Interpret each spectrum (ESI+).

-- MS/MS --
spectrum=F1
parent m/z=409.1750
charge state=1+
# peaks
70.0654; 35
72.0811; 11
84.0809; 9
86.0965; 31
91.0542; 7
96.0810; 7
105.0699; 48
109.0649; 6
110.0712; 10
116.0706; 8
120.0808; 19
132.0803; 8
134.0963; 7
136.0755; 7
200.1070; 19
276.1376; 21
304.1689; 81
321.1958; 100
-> Tentative composition C23H25N2O5+. Confidence 0.54. RT 2.4 min.
Peak assignments: 321.1958 C21H25N2O+ (loss of C2O4) | 304.1689 C21H22NO+ | 276.1376 C19H18NO+ | 200.1070 C13H14NO+ | 136.0755 C8H10NO+ | 134.0963 C9H12N+ | 132.0803 C9H10N+ | 120.0808 C8H10N+ | 116.0706 C5H10NO2+ | 109.0649 C7H9O+ | 105.0699 C8H9+ | 96.0810 C6H10N+ | 91.0542 C7H7+ | 86.0965 C5H12N+ | 84.0809 C5H10N+ | 72.0811 C4H10N+ | 70.0654 C4H8N+

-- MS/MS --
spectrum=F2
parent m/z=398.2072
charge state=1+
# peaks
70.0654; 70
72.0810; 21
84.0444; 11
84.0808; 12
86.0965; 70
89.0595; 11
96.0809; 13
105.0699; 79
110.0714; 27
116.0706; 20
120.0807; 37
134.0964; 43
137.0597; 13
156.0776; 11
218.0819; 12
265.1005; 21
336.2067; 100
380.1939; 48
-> Tentative composition C22H28N3O4+. A better scan would help confirm this. Confidence 0.69. RT 2.4 min.
Peak assignments: 336.2067 C21H26N3O+ (loss of CH2O3) | 265.1005 C21H13+ | 218.0819 C12H12NO3+ | 156.0776 C6H10N3O2+ | 137.0597 C8H9O2+ | 134.0964 C9H12N+ | 120.0807 C8H10N+ | 116.0706 C5H10NO2+ | 110.0714 C5H8N3+ | 105.0699 C8H9+ | 96.0809 C6H10N+ | 86.0965 C5H12N+ | 84.0808 C5H10N+ | 84.0444 C4H6NO+ | 72.0810 C4H10N+ | 70.0654 C4H8N+

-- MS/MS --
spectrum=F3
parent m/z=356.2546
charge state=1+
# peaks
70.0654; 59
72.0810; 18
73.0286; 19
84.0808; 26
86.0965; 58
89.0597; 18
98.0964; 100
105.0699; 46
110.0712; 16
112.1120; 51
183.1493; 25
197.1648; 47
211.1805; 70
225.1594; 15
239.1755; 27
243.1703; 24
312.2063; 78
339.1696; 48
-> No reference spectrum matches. No confident formula. Fragments with one fitting formula: 112.1120 C7H14N+, 110.0712 C5H8N3+, 105.0699 C8H9+, 98.0964 C6H12N+, 89.0597 C4H9O2+, 86.0965 C5H12N+, 84.0808 C5H10N+, 73.0286 C3H5O2+, 72.0810 C4H10N+, 70.0654 C4H8N+. Commonly read as 110.0712 (histidine immonium), 89.0597 (polyethylene glycol unit), 86.0965 (leucine or isoleucine immonium), though other structures fit. RT 2.4 min.

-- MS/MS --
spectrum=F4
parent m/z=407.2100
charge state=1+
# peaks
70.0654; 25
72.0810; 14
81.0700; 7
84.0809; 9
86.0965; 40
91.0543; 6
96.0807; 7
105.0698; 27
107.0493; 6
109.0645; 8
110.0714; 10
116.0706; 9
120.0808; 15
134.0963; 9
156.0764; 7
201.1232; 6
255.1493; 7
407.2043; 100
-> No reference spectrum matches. Tentative formulas, best first: C20H31N4O3S+ (96% of fragment height). The first would be C20H30N4O3S as [M+H]+. Assuming C20H31N4O3S+: main product ions: 201.1232 C9H17N2O3+, 156.0764 C6H10N3O2+, 134.0963 C9H12N+, 120.0808 C8H10N+, 116.0706 C5H10NO2+, 110.0714 C5H8N3+, 109.0645 C7H9O+, 107.0493 C7H7O+, 105.0698 C8H9+, 96.0807 C6H10N+, 91.0543 C7H7+, 86.0965 C5H12N+, 84.0809 C5H10N+, 81.0700 C6H9+, 72.0810 C4H10N+, 70.0654 C4H8N+. RT 2.4 min.

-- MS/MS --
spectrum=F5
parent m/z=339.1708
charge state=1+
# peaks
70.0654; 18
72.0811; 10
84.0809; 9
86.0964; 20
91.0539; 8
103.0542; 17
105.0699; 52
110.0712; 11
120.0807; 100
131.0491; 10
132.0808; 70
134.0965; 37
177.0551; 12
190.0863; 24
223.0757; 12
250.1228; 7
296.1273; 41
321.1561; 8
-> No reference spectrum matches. Tentative formulas, best first: C20H23N2O3+ (93% of fragment height). Fragments with one fitting formula: 134.0965 C9H12N+, 132.0808 C9H10N+, 120.0807 C8H10N+, 110.0712 C5H8N3+, 105.0699 C8H9+, 103.0542 C8H7+, 91.0539 C7H7+, 86.0964 C5H12N+, 84.0809 C5H10N+, 72.0811 C4H10N+, 70.0654 C4H8N+. Commonly read as 120.0807 (phenylalanine immonium), 86.0964 (leucine or isoleucine immonium), 70.0654 (proline immonium), though other structures fit. RT 2.4 min.

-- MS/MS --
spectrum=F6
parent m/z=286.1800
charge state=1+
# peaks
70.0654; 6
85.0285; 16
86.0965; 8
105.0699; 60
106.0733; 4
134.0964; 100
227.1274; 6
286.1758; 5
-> Tentative composition C18H24NO2+. Possibly formed in the source. Confidence 0.76. RT 2.5 min.
Peak assignments: 134.0964 C9H12N+ | 105.0699 C8H9+ | 86.0965 C5H12N+ | 85.0285 C4H5O2+ | 70.0654 C4H8N+

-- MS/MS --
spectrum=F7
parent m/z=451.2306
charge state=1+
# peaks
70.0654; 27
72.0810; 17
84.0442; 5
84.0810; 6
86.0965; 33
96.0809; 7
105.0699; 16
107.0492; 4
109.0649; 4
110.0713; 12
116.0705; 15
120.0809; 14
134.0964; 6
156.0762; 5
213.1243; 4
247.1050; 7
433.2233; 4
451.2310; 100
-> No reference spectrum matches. Tentative formulas, best first: C23H32N4NaO4+ (96% of fragment height). Fragments with one fitting formula: 156.0762 C6H10N3O2+, 134.0964 C9H12N+, 120.0809 C8H10N+, 116.0705 C5H10NO2+, 110.0713 C5H8N3+, 109.0649 C7H9O+, 107.0492 C7H7O+, 105.0699 C8H9+, 96.0809 C6H10N+, 86.0965 C5H12N+, 84.0810 C5H10N+, 84.0442 C4H6NO+, 72.0810 C4H10N+, 70.0654 C4H8N+. Commonly read as 120.0809 (phenylalanine immonium), 110.0713 (histidine immonium), 86.0965 (leucine or isoleucine immonium), though other structures fit. RT 2.5 min.

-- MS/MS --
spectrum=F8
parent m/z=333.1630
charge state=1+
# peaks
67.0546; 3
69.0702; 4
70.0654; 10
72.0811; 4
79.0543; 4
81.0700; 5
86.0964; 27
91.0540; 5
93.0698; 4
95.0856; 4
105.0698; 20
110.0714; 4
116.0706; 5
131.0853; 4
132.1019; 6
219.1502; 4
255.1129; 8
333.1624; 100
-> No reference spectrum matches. Tentative formulas, best first: C18H25N2O2S+ (92% of fragment height). The first would be C18H24N2O2S as [M+H]+. Assuming C18H25N2O2S+: fragment formulas: 255.1129 C15H15N2O2+, 132.1019 C6H14NO2+, 131.0853 C10H11+, 116.0706 C5H10NO2+, 105.0698 C8H9+, 95.0856 C7H11+, 93.0698 C7H9+, 91.0540 C7H7+, 86.0964 C5H12N+, 81.0700 C6H9+, 79.0543 C6H7+, 72.0811 C4H10N+, 70.0654 C4H8N+, 69.0702 C5H9+, 67.0546 C5H7+. RT 2.5 min.

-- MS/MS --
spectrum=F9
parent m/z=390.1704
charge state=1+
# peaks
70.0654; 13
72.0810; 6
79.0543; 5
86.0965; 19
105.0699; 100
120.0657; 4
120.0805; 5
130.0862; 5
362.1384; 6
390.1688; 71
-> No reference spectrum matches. Tentative formulas, best first: C24H24NO4+ (86% of fragment height). Fragments with one fitting formula: 120.0805 C8H10N+, 105.0699 C8H9+, 86.0965 C5H12N+, 79.0543 C6H7+, 72.0810 C4H10N+, 70.0654 C4H8N+. Commonly read as 86.0965 (leucine or isoleucine immonium), though other structures fit. RT 2.5 min.

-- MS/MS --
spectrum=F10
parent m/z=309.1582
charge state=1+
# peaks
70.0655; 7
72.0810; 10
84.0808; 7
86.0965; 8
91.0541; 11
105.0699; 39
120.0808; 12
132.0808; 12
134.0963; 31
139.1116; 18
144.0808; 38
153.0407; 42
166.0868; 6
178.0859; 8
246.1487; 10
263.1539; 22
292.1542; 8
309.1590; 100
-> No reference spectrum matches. Tentative formulas, best first: C11H25N4O4S+ (89% of fragment height). Mass differences fit CH2O2 to 263.1539. Fragments with one fitting formula: 166.0868 C9H12NO2+, 144.0808 C10H10N+, 139.1116 C9H15O+, 134.0963 C9H12N+, 132.0808 C9H10N+, 120.0808 C8H10N+, 105.0699 C8H9+, 91.0541 C7H7+, 86.0965 C5H12N+, 84.0808 C5H10N+, 72.0810 C4H10N+, 70.0655 C4H8N+. Commonly read as 120.0808 (phenylalanine immonium), 91.0541 (benzyl or tropylium), 86.0965 (leucine or isoleucine immonium), though other structures fit. RT 2.5 min.

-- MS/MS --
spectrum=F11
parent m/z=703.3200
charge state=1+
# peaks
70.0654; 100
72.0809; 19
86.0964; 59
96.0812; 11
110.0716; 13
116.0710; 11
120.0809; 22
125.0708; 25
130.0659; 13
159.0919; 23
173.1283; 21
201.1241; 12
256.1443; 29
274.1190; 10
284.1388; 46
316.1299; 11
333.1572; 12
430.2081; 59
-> Likely NC(=O)CCC(NC(=O)C(Cc1c[nH]c2ccccc12)NC(=O)C1CCCN1C(=O)C(Cc1c[nH]c2ccccc12)NC(=O)C(N)CO)C(=O)O or a close isomer (C35H42N8O8, [M+H]+). Confidence 0.70. RT 2.5 min.
Chance of each structure for C35H42N8O8 [M+H]+: NC(=O)CCC(NC(=O)C(Cc1c[nH]c2ccccc12)NC(=O)C1CCCN1C(=O)C(Cc1c[nH]c2ccccc12)NC(=O)C(N)CO)C(=O)O (0.70) | none of these (0.30)
Peak assignments: 430.2081 C21H28N5O5+ | 333.1572 C17H17N8+ | 284.1388 C16H18N3O2+ | 274.1190 C14H16N3O3+ | 256.1443 C15H18N3O+ | 201.1241 C9H17N2O3+ | 173.1283 C8H17N2O2+ | 159.0919 C10H11N2+ | 130.0659 C9H8N+ | 125.0708 C6H9N2O+ | 120.0809 C8H10N+ | 116.0710 C5H10NO2+ | 110.0716 C5H8N3+ | 96.0812 C6H10N+ | 86.0964 C5H12N+ | 72.0809 C4H10N+ | 70.0654 C4H8N+

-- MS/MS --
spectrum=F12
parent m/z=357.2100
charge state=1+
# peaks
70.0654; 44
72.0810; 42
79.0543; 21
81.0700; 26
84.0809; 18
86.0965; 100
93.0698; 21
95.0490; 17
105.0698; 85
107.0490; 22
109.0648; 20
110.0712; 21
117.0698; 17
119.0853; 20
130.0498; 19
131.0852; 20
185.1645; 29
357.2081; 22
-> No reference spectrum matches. Tentative formulas, best first: C14H30N4NaO5+ (96% of fragment height). Fragments with one fitting formula: 131.0852 C10H11+, 130.0498 C5H8NO3+, 119.0853 C9H11+, 117.0698 C9H9+, 110.0712 C5H8N3+, 109.0648 C7H9O+, 107.0490 C7H7O+, 105.0698 C8H9+, 95.0490 C6H7O+, 93.0698 C7H9+, 86.0965 C5H12N+, 84.0809 C5H10N+, 81.0700 C6H9+, 79.0543 C6H7+, 72.0810 C4H10N+, 70.0654 C4H8N+. Commonly read as 110.0712 (histidine immonium), 86.0965 (leucine or isoleucine immonium), 84.0809 (lysine or pipecolate immonium), though other structures fit. RT 2.5 min.

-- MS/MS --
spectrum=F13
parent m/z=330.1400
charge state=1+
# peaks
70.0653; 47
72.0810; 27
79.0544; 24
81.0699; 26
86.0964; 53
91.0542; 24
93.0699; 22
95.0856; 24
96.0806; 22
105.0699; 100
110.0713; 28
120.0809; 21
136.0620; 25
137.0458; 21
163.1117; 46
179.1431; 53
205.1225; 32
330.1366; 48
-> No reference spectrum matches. Tentative formulas, best first: C12H20N5O6+ (95% of fragment height). Fragments with one fitting formula: 137.0458 C5H5N4O+, 120.0809 C8H10N+, 110.0713 C5H8N3+, 105.0699 C8H9+, 96.0806 C6H10N+, 95.0856 C7H11+, 93.0699 C7H9+, 91.0542 C7H7+, 86.0964 C5H12N+, 81.0699 C6H9+, 79.0544 C6H7+, 72.0810 C4H10N+, 70.0653 C4H8N+. Commonly read as 120.0809 (phenylalanine immonium), 110.0713 (histidine immonium), 91.0542 (benzyl or tropylium), though other structures fit. RT 2.5 min.

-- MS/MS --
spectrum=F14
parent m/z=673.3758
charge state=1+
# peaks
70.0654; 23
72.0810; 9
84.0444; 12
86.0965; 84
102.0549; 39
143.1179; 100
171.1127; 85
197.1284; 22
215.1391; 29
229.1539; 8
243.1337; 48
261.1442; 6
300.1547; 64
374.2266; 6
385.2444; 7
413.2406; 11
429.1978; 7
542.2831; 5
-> Tentative composition C30H53N6O11+. Confidence 0.69. RT 2.6 min.
Peak assignments: 542.2831 C24H40N5O9+ | 429.1978 C18H29N4O8+ | 300.1547 C13H22N3O5+ | 261.1442 C11H21N2O5+ | 243.1337 C11H19N2O4+ | 229.1539 C11H21N2O3+ | 215.1391 C10H19N2O3+ | 197.1284 C10H17N2O2+ | 171.1127 C8H15N2O2+ | 143.1179 C7H15N2O+ | 102.0549 C4H8NO2+ | 86.0965 C5H12N+ | 84.0444 C4H6NO+ | 72.0810 C4H10N+ | 70.0654 C4H8N+

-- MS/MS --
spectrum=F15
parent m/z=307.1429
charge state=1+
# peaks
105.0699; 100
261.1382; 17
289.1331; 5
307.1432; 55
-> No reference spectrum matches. Tentative formulas, best first: C19H19N2O2+ (96% of fragment height). The first would be C19H18N2O2 as [M+H]+. Assuming C19H19N2O2+: fragments: 289.1331 C19H17N2O+, 261.1382 C18H17N2+, 105.0699 C8H9+. Mass differences fit CH2O2 to 261.1382. RT 2.6 min.

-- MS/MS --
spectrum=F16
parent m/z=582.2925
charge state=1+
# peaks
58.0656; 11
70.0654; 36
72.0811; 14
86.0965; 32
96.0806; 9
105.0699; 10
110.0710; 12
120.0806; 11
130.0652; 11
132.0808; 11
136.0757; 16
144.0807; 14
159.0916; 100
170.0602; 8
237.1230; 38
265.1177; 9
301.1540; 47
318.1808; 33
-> Tentative composition C30H40N5O7+. Confidence 0.78. RT 2.6 min.
Peak assignments: 318.1808 C17H24N3O3+ | 301.1540 C17H21N2O3+ | 265.1177 C13H17N2O4+ | 237.1230 C12H17N2O3+ | 170.0602 C11H8NO+ | 159.0916 C10H11N2+ | 144.0807 C10H10N+ | 136.0757 C8H10NO+ | 132.0808 C9H10N+ | 130.0652 C9H8N+ | 120.0806 C8H10N+ | 110.0710 C5H8N3+ | 105.0699 C8H9+ | 96.0806 C6H10N+ | 86.0965 C5H12N+ | 72.0811 C4H10N+ | 70.0654 C4H8N+ | 58.0656 C3H8N+

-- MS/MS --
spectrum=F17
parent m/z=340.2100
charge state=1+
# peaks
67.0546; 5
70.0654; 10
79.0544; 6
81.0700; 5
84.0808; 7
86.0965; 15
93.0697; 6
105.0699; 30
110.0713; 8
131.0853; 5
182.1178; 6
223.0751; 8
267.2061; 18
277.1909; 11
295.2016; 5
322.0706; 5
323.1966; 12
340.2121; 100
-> Tentative composition C18H30NO5+. A better scan would help confirm this. Confidence 0.76. RT 2.6 min.
Peak assignments: 340.2121 C18H30NO5+ (precursor) | 182.1178 C10H16NO2+ | 131.0853 C10H11+ | 105.0699 C8H9+ | 93.0697 C7H9+ | 86.0965 C5H12N+ | 84.0808 C5H10N+ | 81.0700 C6H9+ | 79.0544 C6H7+ | 70.0654 C4H8N+ | 67.0546 C5H7+

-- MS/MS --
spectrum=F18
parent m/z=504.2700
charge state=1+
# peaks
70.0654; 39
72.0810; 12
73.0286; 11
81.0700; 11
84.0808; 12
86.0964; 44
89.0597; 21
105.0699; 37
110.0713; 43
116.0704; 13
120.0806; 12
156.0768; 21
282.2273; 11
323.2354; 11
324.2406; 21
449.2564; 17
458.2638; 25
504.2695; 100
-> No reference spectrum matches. Tentative formulas, best first: C26H38N3O7+ (91% of fragment height). The first would be C26H37N3O7 as [M+H]+. Assuming C26H38N3O7+: fragment formulas: 458.2638 C25H36N3O5+, 156.0768 C6H10N3O2+, 120.0806 C8H10N+, 116.0704 C5H10NO2+, 110.0713 C5H8N3+, 105.0699 C8H9+, 86.0964 C5H12N+, 84.0808 C5H10N+, 81.0700 C6H9+, 73.0286 C3H5O2+, 72.0810 C4H10N+, 70.0654 C4H8N+. Mass differences fit CH2O2 to 458.2638. RT 2.6 min.

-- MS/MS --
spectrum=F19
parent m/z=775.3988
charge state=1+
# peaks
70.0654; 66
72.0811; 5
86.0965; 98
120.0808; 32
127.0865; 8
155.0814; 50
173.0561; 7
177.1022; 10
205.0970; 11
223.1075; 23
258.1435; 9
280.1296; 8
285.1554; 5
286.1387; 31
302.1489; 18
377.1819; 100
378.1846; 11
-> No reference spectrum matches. No confident formula. Fragments with one fitting formula: 155.0814 C7H11N2O2+, 127.0865 C6H11N2O+, 120.0808 C8H10N+, 86.0965 C5H12N+, 72.0811 C4H10N+, 70.0654 C4H8N+. Commonly read as 120.0808 (phenylalanine immonium), 86.0965 (leucine or isoleucine immonium), 70.0654 (proline immonium), though other structures fit. RT 2.6 min.

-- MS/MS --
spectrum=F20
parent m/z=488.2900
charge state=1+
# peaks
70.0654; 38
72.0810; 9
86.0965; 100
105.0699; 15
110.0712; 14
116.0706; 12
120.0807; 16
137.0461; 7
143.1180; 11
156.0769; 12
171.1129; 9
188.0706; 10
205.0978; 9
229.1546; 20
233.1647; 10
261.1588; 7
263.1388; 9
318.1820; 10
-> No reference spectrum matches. Tentative formulas, best first: C30H38N3O3+ (96% of fragment height). Fragments with one fitting formula: 171.1129 C8H15N2O2+, 156.0769 C6H10N3O2+, 143.1180 C7H15N2O+, 120.0807 C8H10N+, 116.0706 C5H10NO2+, 110.0712 C5H8N3+, 105.0699 C8H9+, 86.0965 C5H12N+, 72.0810 C4H10N+, 70.0654 C4H8N+. Commonly read as 120.0807 (phenylalanine immonium), 86.0965 (leucine or isoleucine immonium), 70.0654 (proline immonium), though other structures fit. RT 2.6 min.

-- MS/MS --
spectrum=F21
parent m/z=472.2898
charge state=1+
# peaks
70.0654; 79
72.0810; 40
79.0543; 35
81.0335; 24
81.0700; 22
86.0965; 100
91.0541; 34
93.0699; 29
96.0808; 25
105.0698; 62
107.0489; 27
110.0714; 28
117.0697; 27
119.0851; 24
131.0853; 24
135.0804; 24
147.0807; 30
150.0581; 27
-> Tentative composition C24H42NO8+. Confidence 0.52. RT 2.6 min.
Peak assignments: 147.0807 C10H11O+ | 135.0804 C9H11O+ | 131.0853 C10H11+ | 119.0851 C9H11+ | 117.0697 C9H9+ | 107.0489 C7H7O+ | 105.0698 C8H9+ | 96.0808 C6H10N+ | 93.0699 C7H9+ | 91.0541 C7H7+ | 86.0965 C5H12N+ | 81.0700 C6H9+ | 81.0335 C5H5O+ | 79.0543 C6H7+ | 72.0810 C4H10N+ | 70.0654 C4H8N+

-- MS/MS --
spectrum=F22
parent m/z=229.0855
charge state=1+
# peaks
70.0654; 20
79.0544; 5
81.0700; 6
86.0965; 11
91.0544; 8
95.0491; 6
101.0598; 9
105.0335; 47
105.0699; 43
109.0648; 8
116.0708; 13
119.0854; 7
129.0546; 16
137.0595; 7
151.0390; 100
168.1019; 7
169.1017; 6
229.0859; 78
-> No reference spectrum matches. No confident formula. Mass differences fit C6H6 to 151.0390. Fragments with one fitting formula: 169.1017 C13H13+, 129.0546 C6H9O3+, 119.0854 C9H11+, 109.0648 C7H9O+, 105.0699 C8H9+, 101.0598 C5H9O2+, 95.0491 C6H7O+, 91.0544 C7H7+, 86.0965 C5H12N+, 81.0700 C6H9+, 79.0544 C6H7+, 70.0654 C4H8N+. Commonly read as 70.0654 (proline immonium), though other structures fit. RT 2.6 min.

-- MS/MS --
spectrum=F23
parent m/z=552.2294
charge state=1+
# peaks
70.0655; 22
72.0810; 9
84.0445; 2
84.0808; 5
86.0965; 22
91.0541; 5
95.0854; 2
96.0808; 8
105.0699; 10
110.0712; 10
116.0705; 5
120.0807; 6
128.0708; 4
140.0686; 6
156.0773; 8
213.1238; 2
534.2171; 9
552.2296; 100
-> Tentative composition C24H34N5O10+. The call may need more than this one scan. Confidence 0.64. RT 2.7 min.
Chance of each structure for C24H33N5O10 [M+H]+: CC(NC(=O)C(N)CC(=O)O)C(=O)NC(Cc1ccc(O)cc1)C(=O)N1CCCC1C(=O)NC(CO)C(=O)O (0.29) | none of these (0.71)
Peak assignments: 552.2296 C24H34N5O10+ (precursor) | 534.2171 C24H32N5O9+ (loss of H2O) | 213.1238 C10H17N2O3+ | 156.0773 C6H10N3O2+ | 140.0686 C5H8N4O+• | 128.0708 C6H10NO2+ | 120.0807 C8H10N+ | 116.0705 C5H10NO2+ | 110.0712 C5H8N3+ | 105.0699 C8H9+ | 96.0808 C6H10N+ | 95.0854 C7H11+ | 91.0541 C7H7+ | 86.0965 C5H12N+ | 84.0808 C5H10N+ | 84.0445 C4H6NO+ | 72.0810 C4H10N+ | 70.0655 C4H8N+

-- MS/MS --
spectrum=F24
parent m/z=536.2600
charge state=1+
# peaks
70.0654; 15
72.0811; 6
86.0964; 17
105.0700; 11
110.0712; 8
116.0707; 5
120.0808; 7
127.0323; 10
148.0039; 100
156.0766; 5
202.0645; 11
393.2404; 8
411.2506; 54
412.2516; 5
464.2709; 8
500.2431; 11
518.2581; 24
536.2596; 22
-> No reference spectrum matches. No confident formula. Fragments with one fitting formula: 120.0808 C8H10N+, 110.0712 C5H8N3+, 105.0700 C8H9+, 86.0964 C5H12N+, 72.0811 C4H10N+, 70.0654 C4H8N+. Commonly read as 86.0964 (leucine or isoleucine immonium), though other structures fit. RT 2.7 min.

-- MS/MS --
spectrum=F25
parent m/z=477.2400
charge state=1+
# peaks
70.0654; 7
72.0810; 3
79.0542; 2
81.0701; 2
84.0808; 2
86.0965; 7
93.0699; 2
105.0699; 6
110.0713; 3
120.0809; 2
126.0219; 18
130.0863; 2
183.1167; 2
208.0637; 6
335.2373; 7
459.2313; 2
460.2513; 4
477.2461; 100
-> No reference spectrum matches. Tentative formulas, best first: C25H37N2O5S+ (90% of fragment height). Mass differences fit H2O to 459.2313. Fragments with one fitting formula: 130.0863 C6H12NO2+, 120.0809 C8H10N+, 110.0713 C5H8N3+, 105.0699 C8H9+, 93.0699 C7H9+, 86.0965 C5H12N+, 84.0808 C5H10N+, 81.0701 C6H9+, 79.0542 C6H7+, 72.0810 C4H10N+, 70.0654 C4H8N+. Commonly read as 110.0713 (histidine immonium), 86.0965 (leucine or isoleucine immonium), 70.0654 (proline immonium), though other structures fit. RT 2.7 min.

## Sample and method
Source given for the study: environmental samples
Instrument: Q Exactive
Preparation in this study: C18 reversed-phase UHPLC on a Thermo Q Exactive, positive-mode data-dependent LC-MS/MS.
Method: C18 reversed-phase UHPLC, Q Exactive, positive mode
Data set: EMP 500 Metabolomics
Accession: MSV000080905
